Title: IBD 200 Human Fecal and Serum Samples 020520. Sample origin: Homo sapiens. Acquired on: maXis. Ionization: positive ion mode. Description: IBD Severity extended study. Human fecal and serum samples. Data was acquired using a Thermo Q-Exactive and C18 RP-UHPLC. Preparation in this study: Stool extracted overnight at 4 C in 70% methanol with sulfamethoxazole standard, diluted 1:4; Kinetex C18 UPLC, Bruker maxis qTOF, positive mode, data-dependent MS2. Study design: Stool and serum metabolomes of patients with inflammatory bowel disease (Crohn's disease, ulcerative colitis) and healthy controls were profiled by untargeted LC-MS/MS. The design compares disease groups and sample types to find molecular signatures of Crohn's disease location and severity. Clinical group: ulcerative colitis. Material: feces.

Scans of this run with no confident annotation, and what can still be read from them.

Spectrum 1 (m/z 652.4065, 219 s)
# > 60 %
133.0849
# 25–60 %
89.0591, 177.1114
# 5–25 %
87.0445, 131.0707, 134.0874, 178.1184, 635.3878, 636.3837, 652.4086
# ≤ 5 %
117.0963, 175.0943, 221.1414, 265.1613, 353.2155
[M+NH4]+ of C28H58O15, probably HO-PEG14-OH, OCCOCCOCCOCCOCCOCCOCCOCCOCCOCCOCCOCCOCCOCCO. Likely class: Organooxygen compounds. (p = 0.86).
Chance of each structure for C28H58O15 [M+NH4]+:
- HO-PEG14-OH, OCCOCCOCCOCCOCCOCCOCCOCCOCCOCCOCCOCCOCCOCCO: 0.86
- not listed: 0.14
Annotated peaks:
- 652.4086 C28H62NO15+ (precursor)
- 636.3837 C27H58NO15+
- 635.3878 C28H59O15+
- 177.1114 C8H17O4+ (piece *CCOCCOCCOCCO)
- 175.0943 C8H15O4+
- 133.0849 C6H13O3+ (piece *CCOCCOCCO)
- 131.0707 C6H11O3+
- 89.0591 C4H9O2+ (piece *CCOCCO)
- 87.0445 C4H7O2+

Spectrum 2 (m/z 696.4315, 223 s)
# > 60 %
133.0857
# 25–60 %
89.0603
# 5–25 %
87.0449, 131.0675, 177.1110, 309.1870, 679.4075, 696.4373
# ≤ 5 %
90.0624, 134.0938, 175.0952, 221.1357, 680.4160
[M+NH4]+ of C30H62O16, probably HO-PEG15-OH, OCCOCCOCCOCCOCCOCCOCCOCCOCCOCCOCCOCCOCCOCCOCCO. Likely class: Organooxygen compounds. A better scan would help confirm this. (p = 0.74).
Chance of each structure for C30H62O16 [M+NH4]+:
- HO-PEG15-OH, OCCOCCOCCOCCOCCOCCOCCOCCOCCOCCOCCOCCOCCOCCOCCO: 0.74
- not listed: 0.26
Annotated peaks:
- 696.4373 C30H66NO16+ (precursor)
- 679.4075 C30H63O16+
- 221.1357 C10H21O5+ (piece *CCOCCOCCOCCOCCO)
- 177.1110 C8H17O4+ (piece *CCOCCOCCOCCO)
- 175.0952 C8H15O4+
- 133.0857 C6H13O3+ (piece *CCOCCOCCO)
- 89.0603 C4H9O2+ (piece *CCOCCO)
- 87.0449 C4H7O2+

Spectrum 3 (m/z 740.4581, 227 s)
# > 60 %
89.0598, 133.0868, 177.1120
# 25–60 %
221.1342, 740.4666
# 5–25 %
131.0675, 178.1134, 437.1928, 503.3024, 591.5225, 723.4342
Tentatively HO-PEG16-OH, OCCOCCOCCOCCOCCOCCOCCOCCOCCOCCOCCOCCOCCOCCOCCOCCO (C32H66O17, [M+NH4]+). Likely class: Organooxygen compounds. (p = 0.59).
Chance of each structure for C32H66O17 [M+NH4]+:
- HO-PEG16-OH, OCCOCCOCCOCCOCCOCCOCCOCCOCCOCCOCCOCCOCCOCCOCCOCCO: 0.59
- not listed: 0.41
Annotated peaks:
- 740.4666 C32H70NO17+ (precursor)
- 723.4342 C32H67O17+
- 503.3024 C22H47O12+
- 221.1342 C17H17+
- 177.1120 C8H17O4+
- 133.0868 C6H13O3+
- 89.0598 C4H9O2+

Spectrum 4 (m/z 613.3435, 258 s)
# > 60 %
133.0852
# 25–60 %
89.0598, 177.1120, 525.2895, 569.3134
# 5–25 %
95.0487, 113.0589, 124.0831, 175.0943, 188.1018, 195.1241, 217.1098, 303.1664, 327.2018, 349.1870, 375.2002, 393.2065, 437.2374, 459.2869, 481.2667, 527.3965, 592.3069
[M+Na]+ of C26H54O14, probably HO-PEG13-OH, OCCOCCOCCOCCOCCOCCOCCOCCOCCOCCOCCOCCOCCO. (p = 0.81).
Chance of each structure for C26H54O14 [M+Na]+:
- HO-PEG13-OH, OCCOCCOCCOCCOCCOCCOCCOCCOCCOCCOCCOCCOCCO: 0.81
- not listed: 0.19
Annotated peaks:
- 481.2667 C20H42NaO11+
- 437.2374 C18H38NaO10+
- 393.2065 C16H34NaO9+
- 375.2002 C16H32NaO8+
- 349.1870 C14H30NaO8+
- 327.2018 C14H31O8+ (piece *OCCOCCOCCOCCOCCOCCOCCO)
- 195.1241 C8H19O5+ (piece *OCCOCCOCCOCCO)
- 177.1120 C8H17O4+ (piece *CCOCCOCCOCCO)
- 175.0943 C8H15O4+
- 133.0852 C6H13O3+ (piece *CCOCCOCCO)
- 95.0487 C6H7O+
- 89.0598 C4H9O2+ (piece *CCOCCO)

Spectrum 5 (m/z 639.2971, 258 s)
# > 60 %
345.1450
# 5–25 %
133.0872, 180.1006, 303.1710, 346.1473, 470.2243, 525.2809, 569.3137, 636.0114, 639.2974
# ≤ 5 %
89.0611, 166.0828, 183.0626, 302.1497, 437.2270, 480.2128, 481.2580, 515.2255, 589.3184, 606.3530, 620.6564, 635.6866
Ion C33H43N4O9+, likely [M+H]+ of C33H42N4O9; structure open. Likely class: Tetrapyrroles and derivatives. (p = 0.71).
Annotated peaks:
- 639.2974 C33H43N4O9+ (precursor)
- 470.2243 C25H32N3O6+
- 180.1006 C10H14NO2+
- 166.0828 C4H12N3O4+

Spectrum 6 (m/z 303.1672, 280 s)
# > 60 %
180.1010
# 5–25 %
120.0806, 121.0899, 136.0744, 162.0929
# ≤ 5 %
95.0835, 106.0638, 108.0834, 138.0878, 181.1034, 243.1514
Ion formula probably C12H23N4O5+. Possibly formed in the source. (p = 0.75).
Annotated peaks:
- 180.1010 C10H14NO2+
- 162.0929 C10H12NO+
- 120.0806 C8H10N+
- 106.0638 C7H8N+

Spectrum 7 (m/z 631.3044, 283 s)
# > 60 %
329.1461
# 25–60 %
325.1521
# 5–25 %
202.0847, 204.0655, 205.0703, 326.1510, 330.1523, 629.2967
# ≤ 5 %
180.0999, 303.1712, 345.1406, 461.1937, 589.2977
Ion formula probably C33H44N4NaO7+. (p = 0.51).
Chance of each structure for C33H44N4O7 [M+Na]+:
- CCC1=C(C)C(Cc2[nH]c(Cc3[nH]c(CC4NC(=O)C(C)=C4CCO)c(C)c3CCC(=O)O)c(CCC(=O)O)c2C)NC1=O: 0.25
- not listed: 0.75
Annotated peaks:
- 204.0655 C11H10NO3+

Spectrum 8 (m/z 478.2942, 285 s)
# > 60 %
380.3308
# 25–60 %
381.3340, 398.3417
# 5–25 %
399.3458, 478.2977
Ion formula probably C27H44NO4S+. Likely class: Steroids and steroid derivatives. (p = 0.63).
Annotated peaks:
- 478.2977 C27H44NO4S+ (precursor)
- 398.3417 C27H44NO+
- 380.3308 C27H42N+

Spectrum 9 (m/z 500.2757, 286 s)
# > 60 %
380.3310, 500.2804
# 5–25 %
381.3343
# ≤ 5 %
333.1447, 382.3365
Ion formula probably C27H43NNaO4S+. (p = 0.64).
Chance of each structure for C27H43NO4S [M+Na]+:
- CC1CCC2C(C)C3C(CC4C5CC=C6CC(OS(=O)(=O)O)CCC6(C)C5CCC43C)N2C1 (in silico): 0.12
- not listed: 0.88
Annotated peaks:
- 500.2804 C27H43NNaO4S+ (precursor)
- 380.3310 C25H43NNa+

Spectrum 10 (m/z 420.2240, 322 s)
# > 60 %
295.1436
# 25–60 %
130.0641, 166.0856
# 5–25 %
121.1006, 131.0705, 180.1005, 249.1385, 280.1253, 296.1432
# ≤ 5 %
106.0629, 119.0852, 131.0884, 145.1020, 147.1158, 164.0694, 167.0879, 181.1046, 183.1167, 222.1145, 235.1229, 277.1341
Ion formula probably C25H30N3O3+. (p = 0.61).
Annotated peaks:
- 296.1432 C22H18N+
- 295.1436 C18H19N2O2+
- 277.1341 C18H17N2O+
- 249.1385 C17H17N2+
- 235.1229 C16H15N2+
- 183.1167 C14H15+
- 180.1005 C10H14NO2+
- 166.0856 C9H12NO2+
- 164.0694 C9H10NO2+
- 130.0641 C9H8N+
- 121.1006 C9H13+

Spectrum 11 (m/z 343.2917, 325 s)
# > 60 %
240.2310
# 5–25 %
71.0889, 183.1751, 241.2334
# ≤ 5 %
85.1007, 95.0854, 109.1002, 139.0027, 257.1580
Ion formula probably C19H39N2O3+. (p = 0.79).
Annotated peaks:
- 240.2310 C15H30NO+
- 183.1751 C12H23O+
- 109.1002 C8H13+
- 95.0854 C7H11+

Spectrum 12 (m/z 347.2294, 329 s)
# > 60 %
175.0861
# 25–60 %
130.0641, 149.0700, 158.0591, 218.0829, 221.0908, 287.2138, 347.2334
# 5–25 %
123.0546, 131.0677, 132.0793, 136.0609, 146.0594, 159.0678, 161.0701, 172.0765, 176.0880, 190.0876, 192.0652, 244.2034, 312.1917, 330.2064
Ion C20H31N2O3+, likely [M+H]+ of C20H30N2O3; structure open. (p = 0.87).
Annotated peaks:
- 347.2334 C20H31N2O3+ (precursor)
- 330.2064 C20H28NO3+
- 287.2138 C18H27N2O+
- 221.0908 C11H13N2O3+
- 218.0829 C12H12NO3+
- 192.0652 C10H10NO3+
- 190.0876 C11H12NO2+
- 175.0861 C10H11N2O+
- 172.0765 C11H10NO+
- 161.0701 C9H9N2O+
- 158.0591 C10H8NO+
- 149.0700 C8H9N2O+
- 146.0594 C9H8NO+
- 132.0793 C9H10N+
- 130.0641 C9H8N+
- 123.0546 C6H7N2O+

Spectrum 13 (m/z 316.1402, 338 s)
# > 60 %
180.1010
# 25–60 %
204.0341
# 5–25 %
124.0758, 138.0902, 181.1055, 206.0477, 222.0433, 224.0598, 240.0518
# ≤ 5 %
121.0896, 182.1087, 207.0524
Probably not a sample metabolite as such: calcium adduct ion, CaC13H26NO5+. (p = 0.51)

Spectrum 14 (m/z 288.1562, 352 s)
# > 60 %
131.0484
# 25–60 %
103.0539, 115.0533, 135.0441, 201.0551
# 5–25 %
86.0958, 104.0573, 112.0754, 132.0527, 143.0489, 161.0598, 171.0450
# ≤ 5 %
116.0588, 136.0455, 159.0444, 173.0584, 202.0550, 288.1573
Ion C17H22NO3+, likely [M+H]+ of C17H21NO3; structure open. Likely class: Benzodioxoles. (p = 0.81).
Chance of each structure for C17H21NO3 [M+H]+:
- 5-(1,3-benzodioxol-5-yl)-1-piperidin-1-ylpent-4-en-1-one, O=C(CCC=Cc1ccc2c(c1)OCO2)N1CCCCC1 (in silico): 0.15
- not listed: 0.85
Annotated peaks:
- 288.1573 C17H22NO3+ (precursor)
- 201.0551 C12H9O3+
- 173.0584 C11H9O2+
- 171.0450 C11H7O2+
- 161.0598 C10H9O2+
- 159.0444 C10H7O2+
- 143.0489 C10H7O+
- 135.0441 C8H7O2+
- 131.0484 C9H7O+
- 115.0533 C9H7+
- 112.0754 C6H10NO+
- 103.0539 C8H7+
- 86.0958 C5H12N+

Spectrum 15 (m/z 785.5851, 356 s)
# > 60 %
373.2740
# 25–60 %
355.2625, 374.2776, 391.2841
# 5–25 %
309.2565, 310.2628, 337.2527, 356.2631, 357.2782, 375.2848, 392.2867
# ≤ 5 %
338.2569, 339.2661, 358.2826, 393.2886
Ion formula probably C48H81O8+. (p = 0.58).
Annotated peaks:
- 391.2841 C24H39O4+
- 375.2848 C24H39O3+
- 373.2740 C24H37O3+
- 357.2782 C24H37O2+
- 355.2625 C24H35O2+
- 337.2527 C24H33O+
- 309.2565 C23H33+
